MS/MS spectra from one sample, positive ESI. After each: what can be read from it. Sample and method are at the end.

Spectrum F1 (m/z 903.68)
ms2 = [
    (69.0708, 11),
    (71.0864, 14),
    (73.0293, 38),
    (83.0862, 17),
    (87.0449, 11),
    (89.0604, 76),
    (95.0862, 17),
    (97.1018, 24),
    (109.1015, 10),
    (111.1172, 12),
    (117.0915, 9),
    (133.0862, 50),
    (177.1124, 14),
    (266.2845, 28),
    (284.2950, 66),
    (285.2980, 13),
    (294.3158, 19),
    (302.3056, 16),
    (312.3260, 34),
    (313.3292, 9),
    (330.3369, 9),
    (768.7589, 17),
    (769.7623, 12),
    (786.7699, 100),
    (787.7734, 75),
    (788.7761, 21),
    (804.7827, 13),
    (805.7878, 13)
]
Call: Small ions: 133.0862 C6H13O3+, 117.0915 C6H13O2+, 111.1172 C8H15+, 109.1015 C8H13+, 97.1018 C7H13+, 95.0862 C7H11+, 89.0604 C4H9O2+, 87.0449 C4H7O2+, 83.0862 C6H11+, 73.0293 C3H5O2+, 71.0864 C5H11+, 69.0708 C5H9+. Possible markers: 133.0862 (polyethylene glycol unit), 89.0604 (polyethylene glycol unit). RT = 21.9 min

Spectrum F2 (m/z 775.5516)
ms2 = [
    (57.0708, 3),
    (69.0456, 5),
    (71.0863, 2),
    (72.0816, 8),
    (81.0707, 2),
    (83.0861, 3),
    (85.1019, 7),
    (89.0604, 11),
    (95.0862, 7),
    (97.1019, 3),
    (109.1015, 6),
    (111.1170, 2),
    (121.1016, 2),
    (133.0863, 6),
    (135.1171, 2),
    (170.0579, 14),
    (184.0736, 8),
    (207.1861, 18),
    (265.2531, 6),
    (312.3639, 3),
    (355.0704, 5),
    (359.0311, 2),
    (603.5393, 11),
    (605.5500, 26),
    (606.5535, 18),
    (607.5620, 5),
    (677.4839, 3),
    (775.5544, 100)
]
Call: Small ions: 135.1171 C10H15+, 133.0863 C6H13O3+, 121.1016 C9H13+, 111.1170 C8H15+, 109.1015 C8H13+, 97.1019 C7H13+, 95.0862 C7H11+, 89.0604 C4H9O2+, 85.1019 C6H13+, 83.0861 C6H11+, 81.0707 C6H9+, 72.0816 C4H10N+, 71.0863 C5H11+, 69.0456 C3H5N2+, 57.0708 C4H9+. Possible markers: 133.0863 (polyethylene glycol unit), 89.0604 (polyethylene glycol unit). RT = 21.9 min

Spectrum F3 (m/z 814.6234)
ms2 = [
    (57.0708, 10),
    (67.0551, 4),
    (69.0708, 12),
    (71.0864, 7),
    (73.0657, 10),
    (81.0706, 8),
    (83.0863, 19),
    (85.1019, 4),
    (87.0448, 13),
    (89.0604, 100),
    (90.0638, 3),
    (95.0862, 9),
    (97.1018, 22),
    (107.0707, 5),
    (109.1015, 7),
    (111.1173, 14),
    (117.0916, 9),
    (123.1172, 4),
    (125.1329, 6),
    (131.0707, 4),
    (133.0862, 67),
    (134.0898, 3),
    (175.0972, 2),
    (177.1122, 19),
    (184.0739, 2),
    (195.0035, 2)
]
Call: Small ions: 133.0862 C6H13O3+, 125.1329 C9H17+, 117.0916 C6H13O2+, 111.1173 C8H15+, 109.1015 C8H13+, 107.0707 C4H11O3+, 97.1018 C7H13+, 95.0862 C7H11+, 89.0604 C4H9O2+, 87.0448 C4H7O2+, 83.0863 C6H11+, 81.0706 C6H9+, 73.0657 C4H9O+, 71.0864 C5H11+, 69.0708 C5H9+, 57.0708 C4H9+. Possible markers: 133.0862 (polyethylene glycol unit), 89.0604 (polyethylene glycol unit). RT = 21.9 min

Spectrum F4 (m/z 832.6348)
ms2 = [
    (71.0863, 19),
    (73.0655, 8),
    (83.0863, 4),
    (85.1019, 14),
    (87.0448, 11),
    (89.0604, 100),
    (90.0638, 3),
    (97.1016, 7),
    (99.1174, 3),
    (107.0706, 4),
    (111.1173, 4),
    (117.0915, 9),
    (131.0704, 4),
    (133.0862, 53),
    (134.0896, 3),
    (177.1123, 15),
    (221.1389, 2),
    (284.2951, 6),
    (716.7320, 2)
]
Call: Small ions: 133.0862 C6H13O3+, 117.0915 C6H13O2+, 97.1016 C7H13+, 89.0604 C4H9O2+, 87.0448 C4H7O2+, 85.1019 C6H13+, 73.0655 C4H9O+, 71.0863 C5H11+. Possible markers: 133.0862 (polyethylene glycol unit), 89.0604 (polyethylene glycol unit). RT = 21.9 min

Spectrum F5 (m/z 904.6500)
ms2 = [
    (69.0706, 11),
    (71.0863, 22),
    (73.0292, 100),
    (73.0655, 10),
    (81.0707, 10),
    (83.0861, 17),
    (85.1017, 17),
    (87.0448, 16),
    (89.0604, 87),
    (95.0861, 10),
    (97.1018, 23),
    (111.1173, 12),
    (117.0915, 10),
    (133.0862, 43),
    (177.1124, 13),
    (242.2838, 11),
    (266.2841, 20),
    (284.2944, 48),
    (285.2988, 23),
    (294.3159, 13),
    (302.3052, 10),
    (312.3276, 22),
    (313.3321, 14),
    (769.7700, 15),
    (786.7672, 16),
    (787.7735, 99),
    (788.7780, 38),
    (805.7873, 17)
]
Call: Small ions: 133.0862 C6H13O3+, 117.0915 C6H13O2+, 111.1173 C8H15+, 97.1018 C7H13+, 95.0861 C7H11+, 89.0604 C4H9O2+, 87.0448 C4H7O2+, 85.1017 C6H13+, 83.0861 C6H11+, 81.0707 C6H9+, 73.0655 C4H9O+, 73.0292 C3H5O2+, 71.0863 C5H11+, 69.0706 C5H9+. Possible markers: 133.0862 (polyethylene glycol unit), 89.0604 (polyethylene glycol unit). RT = 22.0 min

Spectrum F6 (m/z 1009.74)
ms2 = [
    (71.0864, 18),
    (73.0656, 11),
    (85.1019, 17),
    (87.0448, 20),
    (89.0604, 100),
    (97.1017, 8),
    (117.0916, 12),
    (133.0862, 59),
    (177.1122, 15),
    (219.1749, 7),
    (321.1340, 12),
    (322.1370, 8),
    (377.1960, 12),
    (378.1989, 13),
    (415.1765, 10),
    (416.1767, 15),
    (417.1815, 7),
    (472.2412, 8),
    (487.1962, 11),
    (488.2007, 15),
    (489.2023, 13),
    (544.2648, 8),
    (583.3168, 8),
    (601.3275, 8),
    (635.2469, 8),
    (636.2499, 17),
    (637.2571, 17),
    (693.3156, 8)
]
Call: Small ions: 133.0862 C6H13O3+, 117.0916 C6H13O2+, 97.1017 C7H13+, 89.0604 C4H9O2+, 87.0448 C4H7O2+, 85.1019 C6H13+, 73.0656 C4H9O+, 71.0864 C5H11+. Possible markers: 133.0862 (polyethylene glycol unit), 89.0604 (polyethylene glycol unit). RT = 22.0 min

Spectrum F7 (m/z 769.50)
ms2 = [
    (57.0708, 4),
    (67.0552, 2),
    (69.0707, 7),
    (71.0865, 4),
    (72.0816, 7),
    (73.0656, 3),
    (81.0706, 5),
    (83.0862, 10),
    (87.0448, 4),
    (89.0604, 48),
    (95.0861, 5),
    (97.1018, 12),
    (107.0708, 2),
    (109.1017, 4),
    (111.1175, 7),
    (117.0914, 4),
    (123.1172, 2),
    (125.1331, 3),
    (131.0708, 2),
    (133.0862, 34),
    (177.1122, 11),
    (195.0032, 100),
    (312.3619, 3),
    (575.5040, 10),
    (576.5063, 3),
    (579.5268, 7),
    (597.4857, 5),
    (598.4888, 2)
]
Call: Small ions: 133.0862 C6H13O3+, 111.1175 C8H15+, 97.1018 C7H13+, 95.0861 C7H11+, 89.0604 C4H9O2+, 83.0862 C6H11+, 72.0816 C4H10N+, 69.0707 C5H9+. Possible markers: 133.0862 (polyethylene glycol unit), 89.0604 (polyethylene glycol unit). RT = 22.0 min

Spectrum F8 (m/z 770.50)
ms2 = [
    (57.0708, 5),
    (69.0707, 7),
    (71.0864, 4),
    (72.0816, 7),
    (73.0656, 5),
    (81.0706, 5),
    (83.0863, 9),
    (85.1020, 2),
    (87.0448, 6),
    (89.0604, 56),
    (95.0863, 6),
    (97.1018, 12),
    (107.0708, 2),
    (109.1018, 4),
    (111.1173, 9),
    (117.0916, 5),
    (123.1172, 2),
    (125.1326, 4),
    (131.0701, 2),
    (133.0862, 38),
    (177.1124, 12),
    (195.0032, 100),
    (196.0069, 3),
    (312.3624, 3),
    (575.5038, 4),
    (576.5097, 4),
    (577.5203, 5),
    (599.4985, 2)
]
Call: Small ions: 133.0862 C6H13O3+, 111.1173 C8H15+, 97.1018 C7H13+, 95.0863 C7H11+, 89.0604 C4H9O2+, 87.0448 C4H7O2+, 83.0863 C6H11+, 81.0706 C6H9+, 72.0816 C4H10N+, 69.0707 C5H9+. Possible markers: 133.0862 (polyethylene glycol unit), 89.0604 (polyethylene glycol unit). RT = 22.1 min

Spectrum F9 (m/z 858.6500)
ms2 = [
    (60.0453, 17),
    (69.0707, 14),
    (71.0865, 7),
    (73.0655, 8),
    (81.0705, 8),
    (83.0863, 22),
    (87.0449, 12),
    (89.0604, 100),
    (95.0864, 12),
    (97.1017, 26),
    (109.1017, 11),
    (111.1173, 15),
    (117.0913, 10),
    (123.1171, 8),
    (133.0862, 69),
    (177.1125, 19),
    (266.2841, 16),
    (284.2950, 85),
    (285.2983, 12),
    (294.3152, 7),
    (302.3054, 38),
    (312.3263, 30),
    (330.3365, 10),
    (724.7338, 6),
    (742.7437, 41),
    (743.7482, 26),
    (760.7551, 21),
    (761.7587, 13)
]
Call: Small ions: 133.0862 C6H13O3+, 123.1171 C9H15+, 117.0913 C6H13O2+, 111.1173 C8H15+, 109.1017 C8H13+, 97.1017 C7H13+, 95.0864 C7H11+, 89.0604 C4H9O2+, 87.0449 C4H7O2+, 83.0863 C6H11+, 81.0705 C6H9+, 73.0655 C4H9O+, 71.0865 C5H11+, 69.0707 C5H9+, 60.0453 C2H6NO+. Possible markers: 133.0862 (polyethylene glycol unit), 89.0604 (polyethylene glycol unit). RT = 22.1 min

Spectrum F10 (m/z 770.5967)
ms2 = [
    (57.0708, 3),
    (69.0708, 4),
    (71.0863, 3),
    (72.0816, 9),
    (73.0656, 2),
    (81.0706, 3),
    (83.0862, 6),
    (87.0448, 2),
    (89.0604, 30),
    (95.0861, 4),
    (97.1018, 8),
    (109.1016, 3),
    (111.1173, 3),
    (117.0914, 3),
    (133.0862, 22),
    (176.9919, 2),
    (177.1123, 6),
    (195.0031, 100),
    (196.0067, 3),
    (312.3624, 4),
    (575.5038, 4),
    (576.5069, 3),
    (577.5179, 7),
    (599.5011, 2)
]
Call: Small ions: 133.0862 C6H13O3+, 97.1018 C7H13+, 89.0604 C4H9O2+, 83.0862 C6H11+, 72.0816 C4H10N+. Possible markers: 133.0862 (polyethylene glycol unit), 89.0604 (polyethylene glycol unit). RT = 22.2 min

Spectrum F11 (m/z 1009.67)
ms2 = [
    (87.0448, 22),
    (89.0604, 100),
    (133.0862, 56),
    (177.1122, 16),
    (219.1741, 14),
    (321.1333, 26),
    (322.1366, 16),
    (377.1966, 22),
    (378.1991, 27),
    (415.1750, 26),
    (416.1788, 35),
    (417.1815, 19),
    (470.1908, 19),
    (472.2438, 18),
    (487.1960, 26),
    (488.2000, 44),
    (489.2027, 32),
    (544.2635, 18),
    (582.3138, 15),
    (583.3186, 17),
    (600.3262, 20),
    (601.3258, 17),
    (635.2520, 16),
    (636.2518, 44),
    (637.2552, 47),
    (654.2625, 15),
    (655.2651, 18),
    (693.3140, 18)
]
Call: Small ions: 133.0862 C6H13O3+, 89.0604 C4H9O2+, 87.0448 C4H7O2+. Possible markers: 133.0862 (polyethylene glycol unit), 89.0604 (polyethylene glycol unit). RT = 22.2 min

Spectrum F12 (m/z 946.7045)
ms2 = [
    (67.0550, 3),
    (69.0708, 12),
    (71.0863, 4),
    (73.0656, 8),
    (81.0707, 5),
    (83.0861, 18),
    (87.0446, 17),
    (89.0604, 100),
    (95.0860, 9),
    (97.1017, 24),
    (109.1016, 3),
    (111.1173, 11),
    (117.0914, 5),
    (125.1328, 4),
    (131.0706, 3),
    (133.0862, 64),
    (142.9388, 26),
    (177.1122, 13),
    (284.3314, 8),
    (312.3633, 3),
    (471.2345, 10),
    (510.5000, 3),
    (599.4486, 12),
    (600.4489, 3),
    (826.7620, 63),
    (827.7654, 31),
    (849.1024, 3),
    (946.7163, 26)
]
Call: Small ions: 133.0862 C6H13O3+, 117.0914 C6H13O2+, 111.1173 C8H15+, 97.1017 C7H13+, 95.0860 C7H11+, 89.0604 C4H9O2+, 87.0446 C4H7O2+, 83.0861 C6H11+, 81.0707 C6H9+, 73.0656 C4H9O+, 69.0708 C5H9+. Possible markers: 133.0862 (polyethylene glycol unit), 89.0604 (polyethylene glycol unit). RT = 22.3 min

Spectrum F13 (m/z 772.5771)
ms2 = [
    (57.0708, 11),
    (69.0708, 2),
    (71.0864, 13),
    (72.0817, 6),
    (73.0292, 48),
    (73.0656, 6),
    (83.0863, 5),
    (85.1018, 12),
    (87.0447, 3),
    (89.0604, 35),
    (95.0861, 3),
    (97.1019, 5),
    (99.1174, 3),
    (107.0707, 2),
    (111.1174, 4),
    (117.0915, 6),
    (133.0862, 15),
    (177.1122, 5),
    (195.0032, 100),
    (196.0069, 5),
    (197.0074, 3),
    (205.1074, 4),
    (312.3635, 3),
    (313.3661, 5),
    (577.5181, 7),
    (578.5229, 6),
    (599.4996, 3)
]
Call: Small ions: 133.0862 C6H13O3+, 117.0915 C6H13O2+, 89.0604 C4H9O2+, 85.1018 C6H13+, 73.0656 C4H9O+, 73.0292 C3H5O2+, 72.0817 C4H10N+, 71.0864 C5H11+. Possible markers: 89.0604 (polyethylene glycol unit). RT = 22.4 min

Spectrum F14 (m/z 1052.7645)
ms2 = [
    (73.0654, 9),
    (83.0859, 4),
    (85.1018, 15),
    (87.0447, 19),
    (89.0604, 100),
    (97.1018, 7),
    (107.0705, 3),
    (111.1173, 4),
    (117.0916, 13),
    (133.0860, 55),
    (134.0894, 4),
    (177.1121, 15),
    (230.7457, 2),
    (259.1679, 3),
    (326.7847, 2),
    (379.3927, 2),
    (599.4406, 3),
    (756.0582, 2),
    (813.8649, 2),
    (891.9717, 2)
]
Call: Small ions: 117.0916 C6H13O2+, 97.1018 C7H13+, 89.0604 C4H9O2+, 87.0447 C4H7O2+, 85.1018 C6H13+, 73.0654 C4H9O+. Possible markers: 89.0604 (polyethylene glycol unit). RT = 22.4 min

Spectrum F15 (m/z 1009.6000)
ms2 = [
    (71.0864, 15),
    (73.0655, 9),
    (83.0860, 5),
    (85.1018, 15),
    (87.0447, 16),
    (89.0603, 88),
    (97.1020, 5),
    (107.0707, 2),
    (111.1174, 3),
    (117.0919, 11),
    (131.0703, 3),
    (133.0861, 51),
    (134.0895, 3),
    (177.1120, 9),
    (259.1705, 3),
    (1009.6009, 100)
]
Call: Small ions: 133.0861 C6H13O3+, 117.0919 C6H13O2+, 97.1020 C7H13+, 89.0603 C4H9O2+, 87.0447 C4H7O2+, 85.1018 C6H13+, 83.0860 C6H11+, 73.0655 C4H9O+, 71.0864 C5H11+. Possible markers: 133.0861 (polyethylene glycol unit), 89.0603 (polyethylene glycol unit). RT = 22.4 min

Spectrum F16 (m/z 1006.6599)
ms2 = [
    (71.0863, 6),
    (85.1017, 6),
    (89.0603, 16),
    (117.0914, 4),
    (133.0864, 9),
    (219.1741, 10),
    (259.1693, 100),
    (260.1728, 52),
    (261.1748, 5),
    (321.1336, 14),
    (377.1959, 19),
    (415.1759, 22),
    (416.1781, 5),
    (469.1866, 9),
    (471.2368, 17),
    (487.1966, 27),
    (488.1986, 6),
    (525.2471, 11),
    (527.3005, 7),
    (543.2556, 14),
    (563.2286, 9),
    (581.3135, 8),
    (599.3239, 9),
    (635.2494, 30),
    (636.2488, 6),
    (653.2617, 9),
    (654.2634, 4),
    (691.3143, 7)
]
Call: Small ions: 133.0864 C6H13O3+, 89.0603 C4H9O2+, 85.1017 C6H13+, 71.0863 C5H11+. Possible markers: 89.0603 (polyethylene glycol unit). RT = 22.4 min

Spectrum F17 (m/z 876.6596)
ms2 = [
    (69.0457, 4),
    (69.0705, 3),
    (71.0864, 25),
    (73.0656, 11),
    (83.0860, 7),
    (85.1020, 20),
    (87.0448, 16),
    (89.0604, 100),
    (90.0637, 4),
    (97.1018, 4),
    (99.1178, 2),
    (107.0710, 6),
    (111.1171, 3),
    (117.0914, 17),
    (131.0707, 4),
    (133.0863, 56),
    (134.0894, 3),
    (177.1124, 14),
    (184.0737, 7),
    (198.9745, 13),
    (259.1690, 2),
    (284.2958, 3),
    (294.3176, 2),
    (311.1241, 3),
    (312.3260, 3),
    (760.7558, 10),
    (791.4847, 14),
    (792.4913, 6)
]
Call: Small ions: 133.0863 C6H13O3+, 117.0914 C6H13O2+, 107.0710 C4H11O3+, 89.0604 C4H9O2+, 87.0448 C4H7O2+, 85.1020 C6H13+, 83.0860 C6H11+, 73.0656 C4H9O+, 71.0864 C5H11+. Possible markers: 133.0863 (polyethylene glycol unit), 89.0604 (polyethylene glycol unit). RT = 22.5 min

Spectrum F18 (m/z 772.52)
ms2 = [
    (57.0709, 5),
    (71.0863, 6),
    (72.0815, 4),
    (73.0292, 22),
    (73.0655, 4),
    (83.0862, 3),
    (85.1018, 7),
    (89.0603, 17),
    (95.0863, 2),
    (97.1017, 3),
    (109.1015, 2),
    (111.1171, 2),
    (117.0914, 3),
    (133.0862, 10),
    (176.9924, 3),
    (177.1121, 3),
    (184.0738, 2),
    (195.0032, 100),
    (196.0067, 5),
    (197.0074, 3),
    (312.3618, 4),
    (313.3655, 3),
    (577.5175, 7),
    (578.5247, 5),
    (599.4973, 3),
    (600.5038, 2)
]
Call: Small ions: 133.0862 C6H13O3+, 89.0603 C4H9O2+, 85.1018 C6H13+, 73.0292 C3H5O2+, 71.0863 C5H11+. Possible markers: 89.0603 (polyethylene glycol unit). RT = 22.5 min

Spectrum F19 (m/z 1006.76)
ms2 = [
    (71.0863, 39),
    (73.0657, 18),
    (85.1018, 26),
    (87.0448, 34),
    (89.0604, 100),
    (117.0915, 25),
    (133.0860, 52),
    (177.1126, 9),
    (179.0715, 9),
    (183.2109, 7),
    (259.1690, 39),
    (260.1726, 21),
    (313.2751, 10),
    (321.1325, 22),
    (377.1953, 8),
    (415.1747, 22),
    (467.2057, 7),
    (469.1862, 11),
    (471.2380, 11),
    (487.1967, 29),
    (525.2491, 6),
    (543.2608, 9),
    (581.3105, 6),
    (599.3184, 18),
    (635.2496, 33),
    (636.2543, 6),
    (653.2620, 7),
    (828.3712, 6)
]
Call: Small ions: 117.0915 C6H13O2+, 89.0604 C4H9O2+, 87.0448 C4H7O2+, 85.1018 C6H13+, 73.0657 C4H9O+, 71.0863 C5H11+. Possible markers: 89.0604 (polyethylene glycol unit). RT = 22.6 min

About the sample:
Organism or sample type: Nostoc punctiforme
Mass spectrometer: Q Exactive
Preparation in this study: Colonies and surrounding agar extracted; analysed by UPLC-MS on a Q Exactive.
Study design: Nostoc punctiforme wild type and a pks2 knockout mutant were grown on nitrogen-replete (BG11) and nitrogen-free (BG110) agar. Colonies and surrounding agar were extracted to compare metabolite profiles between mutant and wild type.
Run details: strain: ATCC 29133 (PCC 73102); genotype: wild type
Project: Nostoc punctiforme ATCC 29133
Accession: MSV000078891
